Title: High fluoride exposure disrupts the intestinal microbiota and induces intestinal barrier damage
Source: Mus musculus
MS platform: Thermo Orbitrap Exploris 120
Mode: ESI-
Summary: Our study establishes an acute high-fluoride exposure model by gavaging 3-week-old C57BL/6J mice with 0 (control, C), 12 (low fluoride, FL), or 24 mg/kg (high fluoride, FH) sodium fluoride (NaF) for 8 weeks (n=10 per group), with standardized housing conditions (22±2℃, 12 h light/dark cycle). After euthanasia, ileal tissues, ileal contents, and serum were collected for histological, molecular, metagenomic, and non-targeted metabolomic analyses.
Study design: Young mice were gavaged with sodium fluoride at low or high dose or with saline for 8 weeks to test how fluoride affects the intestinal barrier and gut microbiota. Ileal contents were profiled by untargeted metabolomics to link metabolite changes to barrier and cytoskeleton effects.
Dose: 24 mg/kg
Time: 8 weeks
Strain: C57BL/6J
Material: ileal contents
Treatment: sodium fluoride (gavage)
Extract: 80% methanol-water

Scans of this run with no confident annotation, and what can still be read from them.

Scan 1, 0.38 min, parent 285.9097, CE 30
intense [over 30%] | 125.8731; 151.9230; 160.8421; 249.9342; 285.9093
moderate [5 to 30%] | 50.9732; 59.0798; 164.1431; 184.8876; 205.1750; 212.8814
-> Reads as inorganic or metal-containing ion.

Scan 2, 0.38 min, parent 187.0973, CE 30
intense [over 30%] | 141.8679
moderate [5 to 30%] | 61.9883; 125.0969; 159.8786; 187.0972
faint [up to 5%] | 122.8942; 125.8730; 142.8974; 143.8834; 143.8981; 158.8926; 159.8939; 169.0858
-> Reads as inorganic or metal-containing ion. The spectrum may be mixed.

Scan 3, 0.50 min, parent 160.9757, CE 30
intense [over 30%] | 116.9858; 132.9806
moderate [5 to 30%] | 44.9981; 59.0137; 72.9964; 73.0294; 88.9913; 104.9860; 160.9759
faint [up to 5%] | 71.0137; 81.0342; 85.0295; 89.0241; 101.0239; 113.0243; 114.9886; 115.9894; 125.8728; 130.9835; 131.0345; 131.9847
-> Candidate ion formulas, none certain: C4H2ClN2O3- (score 0.21, explains 50%). Mass differences fit CO to 132.9806, CO2 to 116.9858. The spectrum may be mixed.

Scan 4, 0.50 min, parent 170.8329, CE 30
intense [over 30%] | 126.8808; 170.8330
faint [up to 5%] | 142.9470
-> Reads as inorganic or metal-containing ion.

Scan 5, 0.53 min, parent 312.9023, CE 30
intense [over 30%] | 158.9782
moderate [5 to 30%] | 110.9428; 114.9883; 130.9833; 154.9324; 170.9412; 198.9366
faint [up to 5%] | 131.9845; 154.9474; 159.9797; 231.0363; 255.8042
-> Reads as inorganic or metal-containing ion.

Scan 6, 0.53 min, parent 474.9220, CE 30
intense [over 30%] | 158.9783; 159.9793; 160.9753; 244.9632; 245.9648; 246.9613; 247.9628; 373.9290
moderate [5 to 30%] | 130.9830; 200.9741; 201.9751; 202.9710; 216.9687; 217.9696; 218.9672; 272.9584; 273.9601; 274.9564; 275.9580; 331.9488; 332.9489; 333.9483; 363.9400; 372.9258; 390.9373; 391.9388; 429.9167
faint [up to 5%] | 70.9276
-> Reads as inorganic or metal-containing ion.

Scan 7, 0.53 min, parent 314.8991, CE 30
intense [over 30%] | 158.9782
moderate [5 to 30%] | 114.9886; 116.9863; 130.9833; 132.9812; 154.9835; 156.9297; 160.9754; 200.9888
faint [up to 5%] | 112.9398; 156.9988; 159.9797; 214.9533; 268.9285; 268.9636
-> Reads as inorganic or metal-containing ion.

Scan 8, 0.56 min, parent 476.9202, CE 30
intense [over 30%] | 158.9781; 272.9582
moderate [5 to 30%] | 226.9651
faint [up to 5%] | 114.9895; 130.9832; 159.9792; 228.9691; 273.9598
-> Reads as inorganic or metal-containing ion.

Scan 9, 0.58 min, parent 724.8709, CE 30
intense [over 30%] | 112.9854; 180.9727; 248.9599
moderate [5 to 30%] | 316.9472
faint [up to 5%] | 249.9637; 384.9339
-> Reads as salt cluster ion (C11H7O18F6Na8-).

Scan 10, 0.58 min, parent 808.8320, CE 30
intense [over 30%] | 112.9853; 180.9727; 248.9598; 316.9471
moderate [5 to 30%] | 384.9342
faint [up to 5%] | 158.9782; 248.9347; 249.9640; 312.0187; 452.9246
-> Reads as salt cluster ion (C12H12O24Na10K-).

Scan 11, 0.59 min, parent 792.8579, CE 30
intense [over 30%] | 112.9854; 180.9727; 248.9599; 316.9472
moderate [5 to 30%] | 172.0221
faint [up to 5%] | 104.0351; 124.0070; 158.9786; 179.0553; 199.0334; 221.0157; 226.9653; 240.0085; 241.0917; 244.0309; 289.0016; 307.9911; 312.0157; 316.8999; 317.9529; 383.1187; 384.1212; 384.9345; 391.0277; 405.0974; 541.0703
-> Reads as salt cluster ion (C12H8O20F6Na9-).

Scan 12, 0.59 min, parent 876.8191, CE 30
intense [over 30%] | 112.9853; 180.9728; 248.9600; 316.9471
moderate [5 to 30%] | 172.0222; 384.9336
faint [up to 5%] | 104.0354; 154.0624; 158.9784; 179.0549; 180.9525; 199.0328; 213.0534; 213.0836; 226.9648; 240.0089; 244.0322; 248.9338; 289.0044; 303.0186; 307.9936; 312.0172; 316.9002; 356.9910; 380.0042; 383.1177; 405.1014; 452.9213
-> Reads as salt cluster ion (C13H13O26Na11K-).

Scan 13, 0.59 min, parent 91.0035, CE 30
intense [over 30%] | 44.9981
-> Ion formula C2H3O4-; adduct and structure open. This ion alone may not settle the call.
Annotated peaks: 44.9981: CHO2- (CH2O2 lost)

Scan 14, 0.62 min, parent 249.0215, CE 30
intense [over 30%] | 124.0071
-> Ion formula C4H13N2O6S2-; adduct and structure open. This ion alone may not settle the call.
Annotated peaks: 124.0071: C2H6NO3S-

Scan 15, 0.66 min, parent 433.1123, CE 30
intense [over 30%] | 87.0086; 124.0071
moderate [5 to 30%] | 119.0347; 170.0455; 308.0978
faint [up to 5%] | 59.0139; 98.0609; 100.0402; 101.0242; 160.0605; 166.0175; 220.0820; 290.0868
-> Candidate ion formulas, none certain: C15H22N4O9P- (score 0.80, explains 97%). If right, neutral C15H23N4O9P, [M-H]-. If C15H22N4O9P-: fragment formulas: 170.0455 C7H8NO4-, 119.0347 C4H7O4-, 87.0086 C3H3O3-.
